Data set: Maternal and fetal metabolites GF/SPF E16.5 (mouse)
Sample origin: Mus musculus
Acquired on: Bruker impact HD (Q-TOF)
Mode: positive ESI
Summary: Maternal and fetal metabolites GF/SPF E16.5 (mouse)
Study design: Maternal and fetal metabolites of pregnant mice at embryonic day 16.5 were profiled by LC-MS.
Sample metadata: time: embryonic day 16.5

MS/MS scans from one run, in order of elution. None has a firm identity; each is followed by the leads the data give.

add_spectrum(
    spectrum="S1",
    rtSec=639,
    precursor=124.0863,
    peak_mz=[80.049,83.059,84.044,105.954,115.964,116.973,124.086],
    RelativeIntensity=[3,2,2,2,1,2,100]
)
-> The ion is C6H10N3+. This scan alone may not settle the call.

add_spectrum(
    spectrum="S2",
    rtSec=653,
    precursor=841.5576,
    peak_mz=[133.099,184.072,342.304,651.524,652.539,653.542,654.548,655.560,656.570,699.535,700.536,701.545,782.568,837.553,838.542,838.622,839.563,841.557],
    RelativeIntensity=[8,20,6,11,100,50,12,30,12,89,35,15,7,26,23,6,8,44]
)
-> Ion formula probably C49H79NO8P+. The selected precursor is its M+1 isotope peak.

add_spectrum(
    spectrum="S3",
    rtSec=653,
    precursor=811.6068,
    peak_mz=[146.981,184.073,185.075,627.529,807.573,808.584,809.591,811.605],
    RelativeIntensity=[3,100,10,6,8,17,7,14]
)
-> Likely the lipid PC 38:4 (C46H84NO8P, [M+H]+). The selected precursor is its M+1 isotope peak.

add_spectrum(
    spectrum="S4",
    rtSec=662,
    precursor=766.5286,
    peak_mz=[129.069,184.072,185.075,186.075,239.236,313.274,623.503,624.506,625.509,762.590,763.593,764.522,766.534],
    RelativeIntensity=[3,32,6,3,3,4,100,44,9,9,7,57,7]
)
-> Ion formula probably C43H75NO8P+. The selected precursor is its M+2 isotope peak.

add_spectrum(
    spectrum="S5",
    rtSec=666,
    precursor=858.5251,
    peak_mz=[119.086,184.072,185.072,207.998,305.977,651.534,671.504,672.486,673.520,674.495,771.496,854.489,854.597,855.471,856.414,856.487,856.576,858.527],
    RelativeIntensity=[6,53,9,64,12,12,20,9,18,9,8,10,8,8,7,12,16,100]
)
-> Ion formula probably C46H78NNaO10P+.
Peak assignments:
- 119.086 C9H11+
- 207.998 C3H8NNaO6P+
- 858.527 precursor

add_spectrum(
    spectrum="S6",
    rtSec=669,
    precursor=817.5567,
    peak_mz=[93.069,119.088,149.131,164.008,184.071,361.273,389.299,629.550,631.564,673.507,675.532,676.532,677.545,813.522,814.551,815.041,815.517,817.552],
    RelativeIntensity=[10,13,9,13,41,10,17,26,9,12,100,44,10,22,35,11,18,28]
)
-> Ion formula probably C47H79NO8P+. The selected precursor is its M+1 isotope peak.

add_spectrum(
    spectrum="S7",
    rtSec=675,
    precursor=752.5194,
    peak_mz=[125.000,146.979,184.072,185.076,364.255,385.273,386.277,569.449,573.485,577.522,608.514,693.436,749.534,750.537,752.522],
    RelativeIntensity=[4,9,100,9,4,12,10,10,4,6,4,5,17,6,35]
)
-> C42H75NO8P+; most likely C42H74NO8P as [M+H]+. No structure assigned.
Peak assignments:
- 184.072 C5H15NO4P+
- 385.273 C25H37O3+
- 569.449 C30H66O7P+
- 752.522 precursor

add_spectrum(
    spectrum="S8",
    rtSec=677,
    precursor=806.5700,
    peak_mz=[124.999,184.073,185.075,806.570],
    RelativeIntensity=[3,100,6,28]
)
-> Likely the lipid PC 38:6 (C46H80NO8P, [M+H]+).
Peak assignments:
- 184.073 C5H15NO4P+
- 806.570 precursor

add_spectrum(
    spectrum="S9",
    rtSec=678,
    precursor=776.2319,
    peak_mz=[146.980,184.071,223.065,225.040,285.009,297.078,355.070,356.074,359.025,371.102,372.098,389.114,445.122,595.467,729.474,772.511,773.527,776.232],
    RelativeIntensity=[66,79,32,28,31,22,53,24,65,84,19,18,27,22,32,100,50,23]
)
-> Likely siloxane background ion. This scan alone may not settle the call.

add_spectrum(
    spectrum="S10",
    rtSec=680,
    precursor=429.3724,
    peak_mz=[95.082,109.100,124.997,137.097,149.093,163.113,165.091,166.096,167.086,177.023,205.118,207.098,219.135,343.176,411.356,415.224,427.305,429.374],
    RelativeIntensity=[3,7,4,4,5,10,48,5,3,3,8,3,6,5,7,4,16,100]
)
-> Low-mass fragments fit 165.091 C10H13O2+.

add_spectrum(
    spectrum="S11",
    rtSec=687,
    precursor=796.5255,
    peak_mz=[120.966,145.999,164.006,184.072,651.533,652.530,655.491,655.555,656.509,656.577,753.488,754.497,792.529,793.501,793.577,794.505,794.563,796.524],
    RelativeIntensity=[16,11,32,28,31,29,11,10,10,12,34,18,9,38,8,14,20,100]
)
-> The ion is C45H76NNaO7P+. Another ion of the same compound would help confirm this.

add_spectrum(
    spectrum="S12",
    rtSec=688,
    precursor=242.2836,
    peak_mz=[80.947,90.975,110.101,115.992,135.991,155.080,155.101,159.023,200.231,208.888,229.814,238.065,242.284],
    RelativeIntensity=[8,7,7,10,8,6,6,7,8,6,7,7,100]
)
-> Ion formula probably C16H36N+.

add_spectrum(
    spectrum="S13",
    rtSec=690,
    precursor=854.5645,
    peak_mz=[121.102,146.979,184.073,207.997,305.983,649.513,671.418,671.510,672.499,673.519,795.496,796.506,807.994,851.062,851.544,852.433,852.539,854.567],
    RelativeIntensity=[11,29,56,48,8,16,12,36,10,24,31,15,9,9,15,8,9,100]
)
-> The ion is C48H82NNaO8P+. This scan alone may not settle the call.
Peak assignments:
- 207.997 C3H8NNaO6P+
- 673.519 C45H69O4+
- 854.567 precursor

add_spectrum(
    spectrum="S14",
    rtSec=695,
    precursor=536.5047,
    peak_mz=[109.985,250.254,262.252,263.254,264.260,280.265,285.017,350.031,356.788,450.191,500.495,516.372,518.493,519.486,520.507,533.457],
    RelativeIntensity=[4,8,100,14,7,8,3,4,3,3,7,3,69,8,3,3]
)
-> Precursor loses H2O to 518.493. Formula candidates: C34H66NO3+ (score 0.91, explains 35%). Top candidate: [M+H]+ of C34H65NO3. If C34H66NO3+: assigned ions: 518.493 C34H64NO2+, 262.252 C18H32N+.

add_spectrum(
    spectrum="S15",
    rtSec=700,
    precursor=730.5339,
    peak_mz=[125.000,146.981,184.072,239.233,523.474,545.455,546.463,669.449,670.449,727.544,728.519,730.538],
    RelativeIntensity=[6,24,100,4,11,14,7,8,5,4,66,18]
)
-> Formula candidates: C38H78NNaO8P+ (score 0.18, explains 73%).

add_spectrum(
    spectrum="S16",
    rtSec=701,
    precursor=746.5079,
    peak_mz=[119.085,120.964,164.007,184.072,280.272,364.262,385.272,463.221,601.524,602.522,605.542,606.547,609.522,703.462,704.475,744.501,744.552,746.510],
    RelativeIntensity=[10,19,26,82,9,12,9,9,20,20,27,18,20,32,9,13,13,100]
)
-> Ion formula probably C41H74NNaO7P+.
Peak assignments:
- 119.085 C9H11+
- 164.007 C2H8NNaO4P+
- 364.262 C25H34NO+
- 463.221 C23H37NaO6P+
- 703.462 C39H69NaO7P+
- 704.475 C39H70NaO7P+•
- 746.510 precursor

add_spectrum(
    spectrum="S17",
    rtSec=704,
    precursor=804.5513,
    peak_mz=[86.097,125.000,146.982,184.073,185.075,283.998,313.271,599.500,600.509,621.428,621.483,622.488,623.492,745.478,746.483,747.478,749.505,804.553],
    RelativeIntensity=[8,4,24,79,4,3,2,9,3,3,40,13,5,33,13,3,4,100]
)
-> Precursor loses C3H9N to 745.478. Low-mass fragments fit 86.097 C5H12N+. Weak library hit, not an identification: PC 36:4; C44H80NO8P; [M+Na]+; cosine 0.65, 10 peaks.

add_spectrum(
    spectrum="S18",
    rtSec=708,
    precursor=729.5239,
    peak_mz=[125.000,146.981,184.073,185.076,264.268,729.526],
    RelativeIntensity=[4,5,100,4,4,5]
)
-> Ion formula probably C38H76NNaO8P+. Class: Glycerophospholipids. The selected precursor is its M+1 isotope peak.

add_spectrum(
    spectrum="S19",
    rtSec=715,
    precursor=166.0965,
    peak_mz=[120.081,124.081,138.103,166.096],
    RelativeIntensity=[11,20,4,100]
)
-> Ion formula probably C8H12N3O+. This scan alone may not settle the call.

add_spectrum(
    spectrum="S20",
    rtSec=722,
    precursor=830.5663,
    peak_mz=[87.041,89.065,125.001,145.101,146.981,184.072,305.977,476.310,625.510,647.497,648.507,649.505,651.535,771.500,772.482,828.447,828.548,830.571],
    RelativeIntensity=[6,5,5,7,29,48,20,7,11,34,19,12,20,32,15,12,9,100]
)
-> Low-mass fragments fit 145.101 C11H13+.

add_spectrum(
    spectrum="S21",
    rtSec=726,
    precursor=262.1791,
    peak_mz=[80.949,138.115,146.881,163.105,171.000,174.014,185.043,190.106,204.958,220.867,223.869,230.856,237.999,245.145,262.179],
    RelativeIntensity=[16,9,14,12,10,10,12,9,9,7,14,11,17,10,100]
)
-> Ion formula probably C16H24NO2+. This scan alone may not settle the call.

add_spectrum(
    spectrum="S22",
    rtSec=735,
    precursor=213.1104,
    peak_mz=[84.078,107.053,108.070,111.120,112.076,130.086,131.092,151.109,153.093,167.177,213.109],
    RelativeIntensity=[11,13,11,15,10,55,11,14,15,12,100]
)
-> No confident match or formula.

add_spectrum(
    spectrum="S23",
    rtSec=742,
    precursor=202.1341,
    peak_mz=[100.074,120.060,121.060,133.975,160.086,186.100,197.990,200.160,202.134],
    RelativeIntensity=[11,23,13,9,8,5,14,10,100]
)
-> Precursor loses C3H6 to 160.086. Low-mass fragments fit 160.086 C9H10N3+.

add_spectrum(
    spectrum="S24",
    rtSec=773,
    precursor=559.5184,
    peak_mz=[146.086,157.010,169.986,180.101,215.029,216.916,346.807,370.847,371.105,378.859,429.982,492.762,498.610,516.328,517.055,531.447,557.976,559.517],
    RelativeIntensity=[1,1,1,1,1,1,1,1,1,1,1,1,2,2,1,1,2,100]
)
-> The ion is C34H68N2NaO2+. Another ion of the same compound would help confirm this.

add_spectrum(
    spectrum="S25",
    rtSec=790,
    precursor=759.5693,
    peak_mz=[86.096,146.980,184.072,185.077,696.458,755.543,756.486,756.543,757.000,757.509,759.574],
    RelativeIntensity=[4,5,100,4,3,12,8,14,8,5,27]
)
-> Likely the lipid PC 34:2 (C42H80NO8P, [M+H]+). The selected precursor is its M+1 isotope peak.
